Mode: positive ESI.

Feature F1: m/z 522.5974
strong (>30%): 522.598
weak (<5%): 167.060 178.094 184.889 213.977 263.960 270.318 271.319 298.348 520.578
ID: The ion is C36H76N+. Retention 9.3 min.

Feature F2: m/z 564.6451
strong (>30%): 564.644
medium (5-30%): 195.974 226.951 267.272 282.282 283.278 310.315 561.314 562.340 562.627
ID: Ion formula probably C39H82N+. A better scan would help confirm this. Retention 9.3 min.

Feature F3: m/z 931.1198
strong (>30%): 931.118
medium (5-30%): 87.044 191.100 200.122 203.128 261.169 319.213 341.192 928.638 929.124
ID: By mass alone: 87.044 C4H7O2+. Retention 9.3 min.

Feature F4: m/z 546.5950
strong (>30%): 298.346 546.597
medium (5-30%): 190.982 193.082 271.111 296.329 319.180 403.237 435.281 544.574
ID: Ion formula probably C38H76N+. A better scan would help confirm this. Retention 9.4 min.

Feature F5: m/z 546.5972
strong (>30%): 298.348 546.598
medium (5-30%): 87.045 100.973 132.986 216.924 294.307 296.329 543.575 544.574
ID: Ion formula probably C38H76N+. A better scan would help confirm this. Retention 9.4 min.

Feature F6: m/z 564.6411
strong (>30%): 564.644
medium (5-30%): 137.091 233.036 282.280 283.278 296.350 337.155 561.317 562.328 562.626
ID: Ion formula probably C39H82N+. A better scan would help confirm this. Retention 9.8 min.

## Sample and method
Sample origin: Homo sapiens
Instrument: maXis
Run details: side: Right; extract: methanol 100%; clinical group: transplant recipients, chronic illness; time: lab visit; method: reverse phase C18, ESI positive, maXis Impact HD; material: axilla skin swab; treatment: immunosuppressant therapy after organ transplant
Dataset: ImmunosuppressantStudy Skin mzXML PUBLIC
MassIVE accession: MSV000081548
